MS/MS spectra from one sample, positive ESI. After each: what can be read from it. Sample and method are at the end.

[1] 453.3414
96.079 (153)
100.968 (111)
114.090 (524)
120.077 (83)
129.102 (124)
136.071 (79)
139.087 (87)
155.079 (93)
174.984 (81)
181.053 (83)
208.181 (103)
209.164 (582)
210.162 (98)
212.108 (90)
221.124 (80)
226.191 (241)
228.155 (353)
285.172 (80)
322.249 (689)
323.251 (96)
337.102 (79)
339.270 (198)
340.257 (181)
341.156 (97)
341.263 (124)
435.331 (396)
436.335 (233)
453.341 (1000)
Composition C24H45N4O4+; not identified further. This scan alone may not settle the call. Estimated probability 0.93. Retention time: 2.7 min.
Peaks:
453.341 C24H45N4O4+ precursor
435.331 C24H43N4O3+ (loss of H2O)
340.257 C18H34N3O3+ (loss of C6H11NO)
322.249 C18H32N3O2+ (loss of C6H13NO2)
226.191 C12H24N3O+
221.124 C7H17N4O4+
212.108 C14H14NO+
209.164 C12H21N2O+
208.181 C12H22N3+
139.087 C7H11N2O+
136.071 C3H10N3O3+
129.102 C6H13N2O+
120.077 C3H10N3O2+
114.090 C6H12NO+
96.079 C6H10N+

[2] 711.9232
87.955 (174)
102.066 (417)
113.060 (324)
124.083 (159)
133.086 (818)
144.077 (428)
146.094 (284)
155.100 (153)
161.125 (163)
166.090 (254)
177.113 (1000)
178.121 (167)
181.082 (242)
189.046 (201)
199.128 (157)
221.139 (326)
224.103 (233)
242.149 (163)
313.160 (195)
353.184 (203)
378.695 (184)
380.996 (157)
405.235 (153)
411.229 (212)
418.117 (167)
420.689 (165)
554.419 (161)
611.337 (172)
Not annotated. Retention time: 3.0 min.

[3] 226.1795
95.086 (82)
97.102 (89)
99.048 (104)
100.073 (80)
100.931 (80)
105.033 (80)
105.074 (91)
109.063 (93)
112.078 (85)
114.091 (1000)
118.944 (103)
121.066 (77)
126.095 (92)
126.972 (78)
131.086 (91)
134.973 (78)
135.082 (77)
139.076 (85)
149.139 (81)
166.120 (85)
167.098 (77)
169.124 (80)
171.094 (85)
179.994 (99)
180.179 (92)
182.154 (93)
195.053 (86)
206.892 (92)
Likely formula C13H23NO2 ([M+H]+, ion C13H24NO2+). Estimated probability 0.74. Retention time: 3.5 min.
Peaks:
182.154 C11H20NO+ (loss of C2H4O)
169.124 C10H17O2+ (loss of C3H7N)
139.076 C8H11O2+ (loss of C5H13N)
131.086 C10H11+ (loss of C3H13NO2)
121.066 C8H9O+ (loss of C5H15NO)
114.091 C6H12NO+ (loss of C7H12O)
109.063 C7H9O+ (loss of C6H15NO)
105.033 C7H5O+ (loss of C6H19NO)
97.102 C7H13+ (loss of C6H11NO2)
95.086 C7H11+ (loss of C6H13NO2)

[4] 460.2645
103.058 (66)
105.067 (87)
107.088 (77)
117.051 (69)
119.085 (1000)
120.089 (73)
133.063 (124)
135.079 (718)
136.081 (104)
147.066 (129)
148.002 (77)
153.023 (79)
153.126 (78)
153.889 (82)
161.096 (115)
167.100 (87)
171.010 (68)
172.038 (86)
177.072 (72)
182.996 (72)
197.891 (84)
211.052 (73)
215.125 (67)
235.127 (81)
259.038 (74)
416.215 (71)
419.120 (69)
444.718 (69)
Ion formula probably C26H38NO6+. This scan alone may not settle the call. Estimated probability 0.88. Retention time: 5.0 min.
Peaks:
172.038 C10H6NO2+
161.096 C11H13O+
153.126 C10H17O+
147.066 C6H11O4+
135.079 C9H11O+
119.085 C9H11+

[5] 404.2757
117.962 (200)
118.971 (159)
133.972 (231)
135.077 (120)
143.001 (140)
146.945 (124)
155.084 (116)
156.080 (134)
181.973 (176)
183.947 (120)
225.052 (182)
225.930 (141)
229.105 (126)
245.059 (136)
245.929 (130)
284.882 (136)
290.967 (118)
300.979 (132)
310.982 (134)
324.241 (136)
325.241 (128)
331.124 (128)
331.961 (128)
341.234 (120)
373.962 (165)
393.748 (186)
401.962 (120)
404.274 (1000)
Composition C22H39NNaO4+; not identified further. This ion alone may not settle the call. Some main peaks are unassigned, so the spectrum may be mixed. Retention time: 5.2 min.

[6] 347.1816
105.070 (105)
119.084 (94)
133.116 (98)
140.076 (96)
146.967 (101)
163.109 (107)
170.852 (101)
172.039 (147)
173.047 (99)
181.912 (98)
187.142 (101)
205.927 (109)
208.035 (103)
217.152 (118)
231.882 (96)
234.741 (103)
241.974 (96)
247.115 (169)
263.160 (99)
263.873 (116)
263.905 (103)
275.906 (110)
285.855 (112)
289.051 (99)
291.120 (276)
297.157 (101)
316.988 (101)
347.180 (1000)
Ion formula probably C18H28NaO5+. This ion alone may not settle the call. Some main peaks are unassigned, so the spectrum may be mixed. Retention time: 5.6 min.

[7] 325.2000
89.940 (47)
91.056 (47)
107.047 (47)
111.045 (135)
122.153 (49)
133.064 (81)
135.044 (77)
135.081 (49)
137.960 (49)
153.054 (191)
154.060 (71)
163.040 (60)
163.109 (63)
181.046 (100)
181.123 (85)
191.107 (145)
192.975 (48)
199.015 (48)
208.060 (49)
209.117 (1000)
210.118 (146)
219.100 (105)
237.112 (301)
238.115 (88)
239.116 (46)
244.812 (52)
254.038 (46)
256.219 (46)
Likely formula C18H28O5 ([M+H]+, ion C18H29O5+). This scan alone may not settle the call. Estimated probability 0.78. Retention time: 5.6 min.
Peaks:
237.112 C13H17O4+ (loss of C5H12O)
209.117 C12H17O3+ (loss of C6H12O2)
191.107 C12H15O2+ (loss of C6H14O3)
181.123 C11H17O2+ (loss of C7H12O3)
163.040 C9H7O3+ (loss of C9H22O2)
153.054 C8H9O3+ (loss of C10H20O2)
135.081 C9H11O+ (loss of C9H18O4)
135.044 C8H7O2+ (loss of C10H22O3)
133.064 C9H9O+ (loss of C9H20O4)
111.045 C6H7O2+

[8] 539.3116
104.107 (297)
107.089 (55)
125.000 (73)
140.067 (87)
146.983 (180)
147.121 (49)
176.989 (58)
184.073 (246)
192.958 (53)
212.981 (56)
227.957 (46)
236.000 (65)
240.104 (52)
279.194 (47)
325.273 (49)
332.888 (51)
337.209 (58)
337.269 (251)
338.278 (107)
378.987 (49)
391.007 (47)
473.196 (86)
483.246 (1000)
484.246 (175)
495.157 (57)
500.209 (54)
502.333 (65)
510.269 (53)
Ion formula probably C24H48N2O9P+. This ion alone may not settle the call. Estimated probability 0.58. Retention time: 5.7 min.
Peaks:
483.246 C20H40N2O9P+ (loss of C4H8)
337.269 C16H37N2O5+
325.273 C20H37O3+
279.194 C17H27O3+
212.981 C4H6O8P+
184.073 C5H15NO4P+
125.000 C2H6O4P+
104.107 C5H14NO+

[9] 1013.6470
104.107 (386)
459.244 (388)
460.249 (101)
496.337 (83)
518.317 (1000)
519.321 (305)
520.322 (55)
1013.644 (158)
Composition C48H100N2NaO14P2+; not identified further. Retention time: 5.9 min.

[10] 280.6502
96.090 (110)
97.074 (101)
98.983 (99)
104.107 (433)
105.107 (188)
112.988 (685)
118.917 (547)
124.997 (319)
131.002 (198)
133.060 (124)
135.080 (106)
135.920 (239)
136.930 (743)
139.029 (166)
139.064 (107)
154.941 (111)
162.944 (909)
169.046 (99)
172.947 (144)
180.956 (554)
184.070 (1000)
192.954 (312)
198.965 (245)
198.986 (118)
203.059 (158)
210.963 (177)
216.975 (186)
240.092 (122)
Reads as inorganic or metal-containing ion. Estimated probability 0.80. Retention time: 6.2 min.

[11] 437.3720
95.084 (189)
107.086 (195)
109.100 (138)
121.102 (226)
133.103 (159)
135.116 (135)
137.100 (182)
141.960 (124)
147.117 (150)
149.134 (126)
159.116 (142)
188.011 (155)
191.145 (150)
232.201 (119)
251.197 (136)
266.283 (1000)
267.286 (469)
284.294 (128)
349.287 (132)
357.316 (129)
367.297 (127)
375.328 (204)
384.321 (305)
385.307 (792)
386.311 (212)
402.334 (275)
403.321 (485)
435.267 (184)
Precursor loses H2O + NH3 to 402.334. Ranked ion formulas (unconfirmed): C26H49N2O3+, score 0.67. Top candidate: [M+H]+ of C26H48N2O3. Under C26H49N2O3+: main product ions: 402.334 C26H44NO2+, 375.328 C25H43O2+, 367.297 C21H39N2O3+, 357.316 C25H41O+, 349.287 C21H37N2O2+, 284.294 C18H38NO+, 266.283 C18H36N+, 159.116 C12H15+, 149.134 C11H17+, 147.117 C11H15+, 135.116 C10H15+, 121.102 C9H13+, 109.100 C8H13+, 107.086 C8H11+. Retention time: 6.2 min.

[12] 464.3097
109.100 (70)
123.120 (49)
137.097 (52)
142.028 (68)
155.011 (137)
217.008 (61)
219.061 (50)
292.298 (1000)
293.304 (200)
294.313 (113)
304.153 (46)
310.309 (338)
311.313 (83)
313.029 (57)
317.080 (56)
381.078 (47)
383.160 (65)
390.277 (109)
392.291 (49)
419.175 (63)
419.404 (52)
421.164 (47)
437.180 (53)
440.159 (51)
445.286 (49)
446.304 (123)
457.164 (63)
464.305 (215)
Tentatively the lipid LPE O-18:2 (C23H46NO6P, [M+H]+). Estimated probability 0.61. Retention time: 6.3 min.
Peaks:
446.304 C23H45NO5P+ (loss of H2O)
392.291 C20H43NO4P+ (loss of C3H4O2)
390.277 C20H41NO4P+ (loss of C3H6O2)
310.309 C20H40NO+ (loss of C3H7O5P)
292.298 C20H38N+ (loss of C3H9O6P)
137.097 C9H13O+

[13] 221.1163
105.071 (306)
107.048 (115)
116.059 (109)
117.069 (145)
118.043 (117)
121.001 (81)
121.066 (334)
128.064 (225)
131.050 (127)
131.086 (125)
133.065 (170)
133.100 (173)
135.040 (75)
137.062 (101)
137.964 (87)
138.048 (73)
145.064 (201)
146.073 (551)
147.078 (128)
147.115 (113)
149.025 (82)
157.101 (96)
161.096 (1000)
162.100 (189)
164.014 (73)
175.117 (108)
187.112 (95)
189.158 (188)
Composition C13H17O3+; not identified further. This scan alone may not settle the call. Estimated probability 0.98. Retention time: 6.5 min.
Peaks:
161.096 C11H13O+ (loss of C2H4O2)
157.101 C12H13+ (loss of CH2O2 + H2O)
145.064 C10H9O+ (loss of C3H8O2)
133.065 C9H9O+ (loss of C4H8O2)
131.086 C10H11+ (loss of C3H6O3)
131.050 C9H7O+ (loss of C4H10O2)
117.069 C9H9+ (loss of C4H8O3)
107.048 C7H7O+ (loss of C6H10O2)

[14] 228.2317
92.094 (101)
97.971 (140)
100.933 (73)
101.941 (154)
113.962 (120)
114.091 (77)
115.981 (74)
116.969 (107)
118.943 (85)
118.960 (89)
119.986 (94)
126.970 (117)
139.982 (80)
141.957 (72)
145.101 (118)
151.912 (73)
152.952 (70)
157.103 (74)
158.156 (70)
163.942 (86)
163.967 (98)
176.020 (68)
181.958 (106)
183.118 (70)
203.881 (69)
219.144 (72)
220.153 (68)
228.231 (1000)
Ion formula probably C14H30NO+. This spectrum alone may not be enough to confirm it. Retention time: 6.6 min.

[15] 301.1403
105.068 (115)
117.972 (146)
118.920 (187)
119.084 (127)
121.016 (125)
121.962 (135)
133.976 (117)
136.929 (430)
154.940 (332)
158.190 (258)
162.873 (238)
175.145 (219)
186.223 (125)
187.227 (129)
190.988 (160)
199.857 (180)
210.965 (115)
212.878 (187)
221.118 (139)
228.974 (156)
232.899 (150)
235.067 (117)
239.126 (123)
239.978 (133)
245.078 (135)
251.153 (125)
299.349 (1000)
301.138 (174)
Precursor loses C4H8 to 245.078. Retention time: 6.7 min.

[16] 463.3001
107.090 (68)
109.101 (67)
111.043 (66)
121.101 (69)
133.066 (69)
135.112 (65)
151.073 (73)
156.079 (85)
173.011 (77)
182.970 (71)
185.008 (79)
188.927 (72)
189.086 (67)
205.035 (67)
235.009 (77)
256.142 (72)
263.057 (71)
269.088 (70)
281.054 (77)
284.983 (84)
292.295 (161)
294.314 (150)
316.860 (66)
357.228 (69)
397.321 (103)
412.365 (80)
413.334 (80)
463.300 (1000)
Ion formula probably C25H44NaO6+. This ion alone may not settle the call. Retention time: 7.1 min.

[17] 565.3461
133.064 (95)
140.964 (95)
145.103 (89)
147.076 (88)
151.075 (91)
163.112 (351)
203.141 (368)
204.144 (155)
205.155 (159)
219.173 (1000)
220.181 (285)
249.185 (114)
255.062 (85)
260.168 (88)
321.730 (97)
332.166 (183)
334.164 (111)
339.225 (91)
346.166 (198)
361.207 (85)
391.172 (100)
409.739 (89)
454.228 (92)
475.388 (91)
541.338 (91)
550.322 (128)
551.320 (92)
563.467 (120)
By mass alone: 147.076 C5H11N2O3+. Retention time: 8.9 min.

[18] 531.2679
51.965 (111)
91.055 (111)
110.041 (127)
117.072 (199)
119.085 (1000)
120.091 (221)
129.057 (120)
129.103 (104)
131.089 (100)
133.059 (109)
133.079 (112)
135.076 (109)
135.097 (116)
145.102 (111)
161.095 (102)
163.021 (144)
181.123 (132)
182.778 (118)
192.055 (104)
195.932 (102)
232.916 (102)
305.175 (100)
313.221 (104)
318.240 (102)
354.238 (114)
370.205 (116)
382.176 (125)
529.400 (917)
By mass alone: 145.102 C11H13+, 129.103 C6H13N2O+, 91.055 C7H7+. Retention time: 9.1 min.

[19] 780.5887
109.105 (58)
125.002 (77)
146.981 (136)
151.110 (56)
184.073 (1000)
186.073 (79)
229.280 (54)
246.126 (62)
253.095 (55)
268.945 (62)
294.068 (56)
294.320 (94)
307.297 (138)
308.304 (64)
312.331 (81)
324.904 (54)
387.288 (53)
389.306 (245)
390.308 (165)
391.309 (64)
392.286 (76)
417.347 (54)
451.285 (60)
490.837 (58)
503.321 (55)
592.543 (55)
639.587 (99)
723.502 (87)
Ion formula probably C45H83NO7P+. Class: Glycerophospholipids. Estimated probability 0.84. Retention time: 10.4 min.
Peaks:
417.347 C24H50O3P+
389.306 C25H41O3+
387.288 C25H39O3+
307.297 C21H39O+
184.073 C5H15NO4P+

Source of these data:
Organism: Homo sapiens
Mass spectrometer: maXis
Sample: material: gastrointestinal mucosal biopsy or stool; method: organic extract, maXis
Data set: Human dataset
